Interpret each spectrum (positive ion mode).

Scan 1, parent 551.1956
# +++ [20-100%]
551.1951 [precursor]
# ++ [5-20%]
407.1526 [C15H28NaO11+ (loss of C6H8O4)], 489.1967 [C20H34NaO12+ (loss of CH2O3)]
# + [0-5%]
490.1926, 491.1941
ID: Ion C21H36NaO15+, likely [M+Na]+ of C21H36O15; structure open. This scan alone may not settle the call. (p = 0.87). tR 3.0 min.

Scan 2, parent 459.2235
# +++ [20-100%]
109.1010 [C8H13+], 119.0862 [C9H11+], 133.1019 [C10H13+], 135.1175 [C10H15+], 137.0957 [C9H13O+], 151.1483 [C11H19+], 175.1482 [C13H19+], 193.1587 [C13H21O+], 211.1704 [C13H23O2+]
# ++ [5-20%]
95.0867 [C7H11+], 105.0185 [C3H5O4+], 107.0854 [C8H11+], 109.0301, 110.1054, 120.0895, 121.0994, 123.0817 [C8H11O+], 123.1171 [C9H15+], 127.0400 [C6H7O3+], 133.0877, 136.1200, 138.1021, 139.1118 [C9H15O+], 149.1317, 151.1126 [C10H15O+], 153.1277 [C10H17O+], 159.0300 [C6H7O5+], 165.1654, 176.1531, 194.1619, 212.1755, 457.2455
ID: [M+H]+ of C22H34O10; a weak lead is CC1=CC(=O)CC(C)(C)C1CCC(C)OC1OC(COC(=O)CC(=O)O)C(O)C(O)C1O or something close to it. Class: Fatty Acyls. (p = 0.68). tR 4.3 min.
Ranked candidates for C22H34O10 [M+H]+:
- CC1=CC(=O)CC(C)(C)C1CCC(C)OC1OC(COC(=O)CC(=O)O)C(O)C(O)C1O 0.68
- other 0.32

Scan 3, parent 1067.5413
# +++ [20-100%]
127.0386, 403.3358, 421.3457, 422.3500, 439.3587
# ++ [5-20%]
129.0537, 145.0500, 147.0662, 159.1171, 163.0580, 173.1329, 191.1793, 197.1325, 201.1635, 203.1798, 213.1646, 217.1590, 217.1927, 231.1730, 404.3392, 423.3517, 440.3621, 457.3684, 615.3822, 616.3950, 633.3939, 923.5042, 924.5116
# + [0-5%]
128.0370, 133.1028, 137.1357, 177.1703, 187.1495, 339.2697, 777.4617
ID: By mass alone: 173.1329 C13H17+, 159.1171 C12H15+, 145.0500 C6H9O4+. No formula scored well. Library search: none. tR 5.7 min.

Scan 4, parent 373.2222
# +++ [20-100%]
109.1020 [C8H13+], 123.0815 [C8H11O+], 135.1171 [C10H15+], 137.0966 [C9H13O+], 151.1490 [C11H19+], 175.1486 [C13H19+ (loss of C6H14O7)], 193.1595 [C13H21O+ (loss of C6H12O6)], 211.1692 [C13H23O2+ (loss of C6H10O5)]
# ++ [5-20%]
81.0711 [C6H9+], 95.0855 [C7H11+], 107.0862 [C8H11+], 109.0652 [C7H9O+], 110.1052, 119.0861 [C9H11+], 121.1004, 123.1184, 133.1016 [C10H13+], 136.1210, 149.1333 [C11H17+], 151.1121 [C10H15O+], 153.1267, 165.1662, 176.1498, 194.1625, 212.1732
# + [0-5%]
85.0290 [C4H5O2+], 97.0285, 105.0697, 113.0971, 120.0906, 127.0349, 127.1111, 134.1047, 139.1114 [C9H15O+], 145.0502, 152.1501
ID: Ion C19H33O7+, likely [M+H]+ of C19H32O7; structure open. Class: Fatty Acyls. (p = 0.97). tR 4.1 min.
Ranked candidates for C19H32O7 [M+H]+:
- CC1=CC(=O)CC(C)(C)C1CCC(C)OC1OC(CO)C(O)C(O)C1O 0.12
- other 0.88

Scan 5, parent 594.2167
# +++ [20-100%]
137.0965 [C9H13O+], 146.0601 [C9H8NO+], 161.0965 [C11H13O+], 165.0915 [C10H13O2+], 189.0915 [C12H13O2+], 207.1018 [C12H15O3+]
# ++ [5-20%]
143.0858 [C11H11+], 147.0797, 162.0999, 166.0948, 179.1064 [C11H15O2+], 225.1118, 301.0703, 369.1560 [C18H25O8+], 387.1655 [C18H27O9+]
# + [0-5%]
97.0652, 99.0443, 107.0492, 109.0299, 109.0640, 109.1008, 111.0452, 133.1018, 138.1005, 145.1003, 163.1122 [C11H15O+], 167.0948, 190.0517, 190.0945, 197.1200, 208.1057, 302.0753, 351.1459, 365.1058, 370.1567, 388.1719
ID: [M+H]+ of C28H35NO13; probably CC(=CC=CCC(C)C(O)CC(=O)O)C(=O)OCC1OC(OC2(C(=O)O)CC(=O)Nc3ccccc32)C(O)C(O)C1O or a near isomer. (p = 0.74). tR 4.0 min.
Ranked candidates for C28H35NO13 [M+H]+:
- CC(=CC=CCC(C)C(O)CC(=O)O)C(=O)OCC1OC(OC2(C(=O)O)CC(=O)Nc3ccccc32)C(O)C(O)C1O 0.74
- other 0.26

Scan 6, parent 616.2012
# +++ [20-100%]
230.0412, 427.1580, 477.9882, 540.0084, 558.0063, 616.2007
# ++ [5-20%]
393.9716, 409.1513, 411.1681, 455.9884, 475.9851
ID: Ion formula probably C28H35NNaO13+. tR 4.1 min.

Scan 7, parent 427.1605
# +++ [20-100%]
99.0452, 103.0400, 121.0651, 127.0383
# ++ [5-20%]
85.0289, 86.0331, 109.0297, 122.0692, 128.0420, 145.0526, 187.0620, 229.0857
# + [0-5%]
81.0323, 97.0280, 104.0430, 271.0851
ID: By mass alone: 121.0651 C8H9O+, 103.0400 C4H7O3+, 85.0289 C4H5O2+. No formula scored well. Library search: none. tR 3.5 min.

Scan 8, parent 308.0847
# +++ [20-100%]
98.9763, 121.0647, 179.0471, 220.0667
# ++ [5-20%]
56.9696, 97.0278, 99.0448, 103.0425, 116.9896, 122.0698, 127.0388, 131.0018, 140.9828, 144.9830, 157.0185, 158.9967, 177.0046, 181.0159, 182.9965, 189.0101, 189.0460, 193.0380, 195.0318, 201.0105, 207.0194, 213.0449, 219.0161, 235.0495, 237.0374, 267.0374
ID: Likely calcium adduct ion: CaC10H22NO5S+. (p = 0.56). tR 3.5 min.

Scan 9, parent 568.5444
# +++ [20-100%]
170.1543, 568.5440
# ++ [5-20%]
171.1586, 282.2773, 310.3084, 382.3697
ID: Ranked ion formulas (unconfirmed): C39H70NO+ (43% of fragment height). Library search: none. tR 8.9 min.

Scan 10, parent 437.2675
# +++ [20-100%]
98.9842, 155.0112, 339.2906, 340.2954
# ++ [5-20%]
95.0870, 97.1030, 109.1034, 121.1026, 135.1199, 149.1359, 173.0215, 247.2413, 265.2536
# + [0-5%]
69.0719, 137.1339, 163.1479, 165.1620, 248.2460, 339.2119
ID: Precursor loses H3PO4 to 339.2906. Ranked ion formulas (unconfirmed): C21H42O7P+ (46% of fragment height). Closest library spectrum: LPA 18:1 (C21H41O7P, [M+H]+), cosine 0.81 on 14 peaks; too weak to name it. tR 7.6 min.

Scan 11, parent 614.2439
# +++ [20-100%]
146.0612 [C9H8NO+], 163.1113, 181.1233 [C11H17O2+], 190.0511 [C10H8NO3+], 209.1160, 227.1276 [C12H19O4+]
# ++ [5-20%]
107.0858 [C8H11+], 121.1009 [C9H13+], 127.0397 [C6H7O3+], 135.0830, 147.0637, 153.0940, 182.1247, 191.1086, 208.0612 [C10H10NO4+], 228.1317, 245.1371
ID: Ion formula probably C28H40NO14+. (p = 0.79). tR 3.9 min.

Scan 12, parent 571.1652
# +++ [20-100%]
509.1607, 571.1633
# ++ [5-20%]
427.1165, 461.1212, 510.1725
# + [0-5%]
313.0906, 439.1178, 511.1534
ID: Ion formula C23H32NaO15+; adduct and structure open. This scan alone may not settle the call. tR 2.8 min.

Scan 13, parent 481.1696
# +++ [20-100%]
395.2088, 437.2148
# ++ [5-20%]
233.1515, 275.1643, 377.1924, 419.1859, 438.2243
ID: Ion formula C21H30NaO11+; adduct and structure open. Another ion of the same compound would help confirm this. tR 4.3 min.

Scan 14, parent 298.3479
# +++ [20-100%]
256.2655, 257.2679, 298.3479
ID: Ion formula probably C20H44N+. Much of the strong signal is not assigned to this ion. tR 8.3 min.

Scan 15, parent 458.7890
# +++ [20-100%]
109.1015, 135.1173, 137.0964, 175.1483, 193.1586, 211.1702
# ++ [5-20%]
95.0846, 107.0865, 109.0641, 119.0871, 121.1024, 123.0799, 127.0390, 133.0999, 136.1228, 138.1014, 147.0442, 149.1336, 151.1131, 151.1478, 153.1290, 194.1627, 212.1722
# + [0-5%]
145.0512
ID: By mass alone: 149.1336 C11H17+, 137.0964 C9H13O+, 135.1173 C10H15+, 109.1015 C8H13+, 107.0865 C8H11+. No formula scored well. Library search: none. tR 4.4 min.

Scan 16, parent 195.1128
# +++ [20-100%]
123.0905, 149.1083 [C9H13N2+ (loss of CH2O2)]
# ++ [5-20%]
107.0517, 121.0763 [C7H9N2+ (loss of C3H6O2)], 122.0829, 135.0449 [C8H7O2+ (loss of C2H8N2)], 135.0918 [C8H11N2+ (loss of C2H4O2)], 136.1021, 150.1108
# + [0-5%]
139.0878, 195.1148 [precursor]
ID: Ion C10H15N2O2+, likely [M+H]+ of C10H14N2O2; structure open. (p = 0.89). tR 3.2 min.

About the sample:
Source given for the study: food metagenome
MS platform: maXis
Preparation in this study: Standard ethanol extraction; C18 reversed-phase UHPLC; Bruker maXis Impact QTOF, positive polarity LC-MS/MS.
Sample: material: peanut; method: C18 RP-UHPLC, positive mode, maXis Impact; extract: ethanol
Data set: GFOP - Food - Plate11 grain nut
